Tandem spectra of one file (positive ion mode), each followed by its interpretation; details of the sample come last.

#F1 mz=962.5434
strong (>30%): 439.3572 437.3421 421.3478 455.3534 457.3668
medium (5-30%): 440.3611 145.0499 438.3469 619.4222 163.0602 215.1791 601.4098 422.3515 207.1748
By mass alone: 163.0602 C6H11O5+, 145.0499 C6H9O4+. Possible markers: 163.0602 (hexose oxonium). tR 4.8 min.

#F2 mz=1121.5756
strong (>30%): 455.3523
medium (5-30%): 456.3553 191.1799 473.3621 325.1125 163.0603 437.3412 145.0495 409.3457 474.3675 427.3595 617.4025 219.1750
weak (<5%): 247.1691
Tentatively CC1(C)CCC2(C(=O)OC3OC(CO)C(O)C(O)C3O)CCC3(C)C(=CCC4C5(C)CCC(OC6OC(CO)C(O)C(OC7OC(CO)C(O)C(O)C7O)C6OC6OC(CO)C(O)C(O)C6O)C(C)(CO)C5CCC43C)C2C1 or a related isomer (C54H88O24, [M+H]+). Class: Prenol lipids. tR 5.0 min.
Peak assignments: 473.3621: C30H49O4+; 455.3523: C30H47O3+; 437.3412: C30H45O2+; 409.3457: C29H45O+; 325.1125: C12H21O10+; 247.1691: C16H23O2+; 219.1750: C15H23O+; 191.1799: C14H23+; 163.0603: C6H11O5+; 145.0495: C6H9O4+

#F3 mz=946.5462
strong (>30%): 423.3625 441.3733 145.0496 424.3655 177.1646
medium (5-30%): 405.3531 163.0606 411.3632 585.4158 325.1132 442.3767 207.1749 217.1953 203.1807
By mass alone: 163.0606 C6H11O5+, 145.0496 C6H9O4+. Possible markers: 163.0606 (hexose oxonium). tR 5.0 min.

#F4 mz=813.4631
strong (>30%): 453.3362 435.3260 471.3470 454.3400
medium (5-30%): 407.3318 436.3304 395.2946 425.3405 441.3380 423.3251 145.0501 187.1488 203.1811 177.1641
Likely 3-Glu-28-Glu-Bayogenin (NMR), CC1(C)CCC2(C(=O)OC3OC(CO)C(O)C(O)C3O)CCC3(C)C(=CCC4C5(C)CC(O)C(OC6OC(CO)C(O)C(O)C6O)C(C)(CO)C5CCC43C)C2C1 or a close isomer (C42H68O15, [M+H]+). Class: Prenol lipids. tR 5.3 min.
Peak assignments: 471.3470: C30H47O4+; 453.3362: C30H45O3+; 441.3380: C29H45O3+; 435.3260: C30H43O2+; 425.3405: C29H45O2+; 423.3251: C29H43O2+; 407.3318: C29H43O+; 395.2946: C27H39O2+; 187.1488: C14H19+; 177.1641: C13H21+; 145.0501: C6H9O4+

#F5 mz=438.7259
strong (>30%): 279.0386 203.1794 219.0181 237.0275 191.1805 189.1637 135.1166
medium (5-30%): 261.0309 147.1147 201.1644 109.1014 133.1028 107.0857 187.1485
By mass alone: 135.1166 C10H15+, 109.1014 C8H13+, 107.0857 C8H11+. tR 5.7 min.

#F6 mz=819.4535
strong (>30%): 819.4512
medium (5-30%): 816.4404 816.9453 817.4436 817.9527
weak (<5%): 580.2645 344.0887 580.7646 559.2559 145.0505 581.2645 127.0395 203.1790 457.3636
Ion C42H68NaO14+, likely [M+Na]+ of C42H68O14; structure open. tR 5.8 min.

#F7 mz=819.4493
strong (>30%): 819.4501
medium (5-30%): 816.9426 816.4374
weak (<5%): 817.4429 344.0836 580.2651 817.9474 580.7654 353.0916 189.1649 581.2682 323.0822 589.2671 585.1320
Ion C42H68NaO14+, likely [M+Na]+ of C42H68O14; structure open. tR 5.8 min.

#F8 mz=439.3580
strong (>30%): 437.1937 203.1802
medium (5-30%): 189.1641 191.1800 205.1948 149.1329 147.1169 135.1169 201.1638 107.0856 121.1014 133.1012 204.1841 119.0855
Ion C30H47O2+, likely [M+H]+ of C30H46O2; structure open. Class: Prenol lipids. tR 6.3 min.
Peak assignments: 205.1948: C15H25+; 203.1802: C15H23+; 201.1638: C15H21+; 191.1800: C14H23+; 189.1641: C14H21+; 149.1329: C11H17+; 147.1169: C11H15+; 135.1169: C10H15+; 133.1012: C10H13+; 121.1014: C9H13+; 119.0855: C9H11+; 107.0856: C8H11+

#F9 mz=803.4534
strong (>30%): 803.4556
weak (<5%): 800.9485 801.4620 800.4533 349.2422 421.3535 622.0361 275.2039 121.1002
Composition C42H68NaO13+; not identified further. Another ion of the same compound would help confirm this. tR 6.6 min.

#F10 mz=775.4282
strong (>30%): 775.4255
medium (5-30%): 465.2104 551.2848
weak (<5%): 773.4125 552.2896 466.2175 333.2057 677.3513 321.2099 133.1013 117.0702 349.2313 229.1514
By mass alone: 133.1013 C10H13+, 117.0702 C9H9+. tR 7.0 min.

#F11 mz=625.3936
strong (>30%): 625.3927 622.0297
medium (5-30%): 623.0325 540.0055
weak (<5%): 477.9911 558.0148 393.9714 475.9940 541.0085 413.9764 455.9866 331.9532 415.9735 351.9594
Composition C32H58NaO10+; not identified further. Another ion of the same compound would help confirm this. Some main peaks are unassigned, so the spectrum may be mixed. tR 7.2 min.

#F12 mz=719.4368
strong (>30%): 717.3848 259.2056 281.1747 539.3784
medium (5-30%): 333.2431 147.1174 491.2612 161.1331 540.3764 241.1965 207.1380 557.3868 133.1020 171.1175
By mass alone: 171.1175 C13H15+, 161.1331 C12H17+, 147.1174 C11H15+. tR 7.4 min.

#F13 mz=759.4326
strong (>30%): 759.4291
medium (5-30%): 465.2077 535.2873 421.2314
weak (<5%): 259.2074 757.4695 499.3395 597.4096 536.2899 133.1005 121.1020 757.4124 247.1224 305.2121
Tentative composition C40H64NaO12+. This scan alone may not settle the call. tR 7.4 min.

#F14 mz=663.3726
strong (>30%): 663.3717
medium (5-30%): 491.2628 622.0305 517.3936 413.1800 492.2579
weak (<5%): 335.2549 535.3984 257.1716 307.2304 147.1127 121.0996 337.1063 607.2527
Tentative composition C34H56NaO11+. This spectrum alone may not be enough to confirm it. tR 7.4 min.
Peak assignments: 663.3717: C34H56NaO11+ (precursor); 492.2579: C23H40O11+•; 337.1063: C20H17O5+; 335.2549: C19H36NaO3+

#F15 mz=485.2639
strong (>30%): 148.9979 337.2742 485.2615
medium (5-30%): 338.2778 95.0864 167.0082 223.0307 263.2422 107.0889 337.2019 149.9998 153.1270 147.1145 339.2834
Tentatively CCCCCC=CCC=CCCCCCCCC(=O)OCC(O)COP(=O)(O)OCC or a related isomer (C23H43O7P, [M+Na]+). tR 7.5 min.
Chance of each structure for C23H43O7P [M+Na]+: CCCCCC=CCC=CCCCCCCCC(=O)OCC(O)COP(=O)(O)OCC (0.35); CCCCCC=CCC=CCCCCCCCC(=O)OCC(O)COP(=O)(OC)OC (in silico) (0.07); not listed (0.58)
Peak assignments: 485.2615: C23H43NaO7P+ (precursor); 337.2742: C21H37O3+; 167.0082: C2H9NaO5P+; 153.1270: C10H17O+; 148.9979: C2H7NaO4P+; 95.0864: C7H11+

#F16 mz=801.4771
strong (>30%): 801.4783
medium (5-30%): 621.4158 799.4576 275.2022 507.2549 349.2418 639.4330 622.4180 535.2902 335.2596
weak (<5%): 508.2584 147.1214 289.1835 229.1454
Tentative composition C43H70NaO12+. tR 7.7 min.

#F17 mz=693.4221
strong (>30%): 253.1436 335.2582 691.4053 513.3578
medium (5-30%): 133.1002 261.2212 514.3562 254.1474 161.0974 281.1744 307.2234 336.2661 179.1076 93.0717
Tentative composition C38H61O11+. tR 8.0 min.
Peak assignments: 513.3578: C32H49O5+; 336.2661: C21H36O3+•; 335.2582: C21H35O3+; 281.1744: C16H25O4+; 261.2212: C18H29O+; 253.1436: C14H21O4+; 179.1076: C11H15O2+

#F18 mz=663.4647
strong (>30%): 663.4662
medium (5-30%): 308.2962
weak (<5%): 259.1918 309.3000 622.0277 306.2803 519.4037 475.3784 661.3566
Tentative composition C33H68NaO11+. Another ion of the same compound would help confirm this. tR 8.1 min.

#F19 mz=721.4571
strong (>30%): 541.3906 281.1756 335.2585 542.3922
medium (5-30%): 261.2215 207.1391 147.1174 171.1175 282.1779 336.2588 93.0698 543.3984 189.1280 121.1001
By mass alone: 171.1175 C13H15+, 147.1174 C11H15+, 93.0698 C7H9+. tR 8.4 min.

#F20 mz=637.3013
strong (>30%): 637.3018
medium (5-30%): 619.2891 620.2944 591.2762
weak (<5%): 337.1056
Tentative composition C37H41N4O6+. This scan alone may not settle the call. tR 9.0 min.

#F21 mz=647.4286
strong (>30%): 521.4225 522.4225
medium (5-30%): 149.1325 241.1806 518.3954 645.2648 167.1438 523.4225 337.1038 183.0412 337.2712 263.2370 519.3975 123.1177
Ion C34H64O9P+, likely [M+H]+ of C34H63O9P; structure open. tR 9.1 min.
Chance of each structure for C34H63O9P [M+H]+: CCCCCC=CCC=CCCCCCCCC(=O)OC(COC(=O)CCCCCCCCCCO)COP(=O)(O)OCC (in silico) (0.11); CCCCCC=CCC=CCCCCCCCC(=O)OCC(COP(=O)(O)OCC)OC(=O)CCCCCCCCCCO (in silico) (0.05); not listed (0.84)
Peak assignments: 521.4225: C32H57O5+; 518.3954: C32H54O5+•; 263.2370: C18H31O+; 241.1806: C14H25O3+; 183.0412: C5H12O5P+; 167.1438: C11H19O+; 149.1325: C11H17+; 123.1177: C9H15+

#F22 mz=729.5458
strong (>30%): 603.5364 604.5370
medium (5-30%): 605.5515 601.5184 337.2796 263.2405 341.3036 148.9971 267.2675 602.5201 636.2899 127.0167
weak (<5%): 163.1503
Tentatively CCCCCC=CCC=CCCCCCCCC(=O)OC(COC(=O)CCCCCCCCCCCCCCCCC)COP(=O)(O)OCC or a related isomer (C41H77O8P, [M+H]+). tR 9.3 min.
Chance of each structure for C41H77O8P [M+H]+: CCCCCC=CCC=CCCCCCCCC(=O)OC(COC(=O)CCCCCCCCCCCCCCCCC)COP(=O)(O)OCC (0.62); not listed (0.38)
Peak assignments: 605.5515: C39H73O4+; 603.5364: C39H71O4+; 601.5184: C39H69O4+

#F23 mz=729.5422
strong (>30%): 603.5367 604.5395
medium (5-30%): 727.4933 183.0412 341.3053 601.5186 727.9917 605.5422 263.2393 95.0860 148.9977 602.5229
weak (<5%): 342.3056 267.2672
Tentatively CCCCCC=CCC=CCCCCCCCC(=O)OC(COC(=O)CCCCCCCCCCCCCCCCC)COP(=O)(O)OCC or a related isomer (C41H77O8P, [M+H]+). tR 9.9 min.
Chance of each structure for C41H77O8P [M+H]+: CCCCCC=CCC=CCCCCCCCC(=O)OC(COC(=O)CCCCCCCCCCCCCCCCC)COP(=O)(O)OCC (0.62); not listed (0.38)
Peak assignments: 603.5367: C39H71O4+; 601.5186: C39H69O4+; 341.3053: C21H41O3+; 183.0412: C5H12O5P+; 95.0860: C7H11+

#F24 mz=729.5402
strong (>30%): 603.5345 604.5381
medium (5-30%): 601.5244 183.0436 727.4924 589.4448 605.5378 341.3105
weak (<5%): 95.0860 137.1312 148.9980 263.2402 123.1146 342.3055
Tentatively CCCCCC=CCC=CCCCCCCCC(=O)OC(COC(=O)CCCCCCCCCCCCCCCCC)COP(=O)(O)OCC or a related isomer (C41H77O8P, [M+H]+). tR 9.9 min.
Chance of each structure for C41H77O8P [M+H]+: CCCCCC=CCC=CCCCCCCCC(=O)OC(COC(=O)CCCCCCCCCCCCCCCCC)COP(=O)(O)OCC (0.62); not listed (0.38)
Peak assignments: 603.5345: C39H71O4+; 183.0436: C12H7O2+; 95.0860: C7H11+

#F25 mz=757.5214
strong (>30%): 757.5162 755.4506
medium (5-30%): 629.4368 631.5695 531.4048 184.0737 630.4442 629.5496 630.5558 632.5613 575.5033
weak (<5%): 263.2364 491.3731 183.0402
Unassigned. tR 9.9 min.

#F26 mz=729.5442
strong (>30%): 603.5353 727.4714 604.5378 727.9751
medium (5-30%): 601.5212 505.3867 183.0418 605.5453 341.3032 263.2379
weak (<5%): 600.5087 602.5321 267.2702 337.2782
Tentatively CCCCCC=CCC=CCCCCCCCC(=O)OC(COC(=O)CCCCCCCCCCCCCCCCC)COP(=O)(O)OCC or a related isomer (C41H77O8P, [M+H]+). tR 10.2 min.

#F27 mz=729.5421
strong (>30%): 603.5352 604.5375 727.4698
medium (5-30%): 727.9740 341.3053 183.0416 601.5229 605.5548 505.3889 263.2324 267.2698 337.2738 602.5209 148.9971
Tentatively CCCCCC=CCC=CCCCCCCCC(=O)OC(COC(=O)CCCCCCCCCCCCCCCCC)COP(=O)(O)OCC or a related isomer (C41H77O8P, [M+H]+). tR 10.2 min.
Chance of each structure for C41H77O8P [M+H]+: CCCCCC=CCC=CCCCCCCCC(=O)OC(COC(=O)CCCCCCCCCCCCCCCCC)COP(=O)(O)OCC (0.61); not listed (0.39)
Peak assignments: 603.5352: C39H71O4+; 505.3889: C31H53O5+; 341.3053: C21H41O3+; 337.2738: C21H37O3+; 183.0416: C5H12O5P+

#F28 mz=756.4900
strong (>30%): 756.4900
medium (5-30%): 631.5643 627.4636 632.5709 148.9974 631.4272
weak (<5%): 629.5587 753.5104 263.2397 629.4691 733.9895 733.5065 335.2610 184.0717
Tentative composition C40H70NO12+. tR 10.3 min.

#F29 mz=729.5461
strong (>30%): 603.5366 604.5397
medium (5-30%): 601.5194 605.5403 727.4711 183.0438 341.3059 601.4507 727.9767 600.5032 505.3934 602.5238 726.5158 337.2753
Tentatively CCCCCC=CCC=CCCCCCCCC(=O)OC(COC(=O)CCCCCCCCCCCCCCCCC)COP(=O)(O)OCC or a related isomer (C41H77O8P, [M+H]+). tR 10.4 min.
Chance of each structure for C41H77O8P [M+H]+: CCCCCC=CCC=CCCCCCCCC(=O)OC(COC(=O)CCCCCCCCCCCCCCCCC)COP(=O)(O)OCC (0.62); not listed (0.38)
Peak assignments: 603.5366: C39H71O4+; 601.5194: C39H69O4+; 341.3059: C21H41O3+; 183.0438: C12H7O2+

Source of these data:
Source given for the study: food metagenome
Mass spectrometer: maXis
Run details: setting: solid material, frozen; extract: ethanol-water (19:1); material: Watercress_raw; food category: food_source_plant; method: C18 reverse phase UHPLC, ESI positive, Bruker maXis impact HD
Dataset: GFOP - Food - Beverage - Data set 1
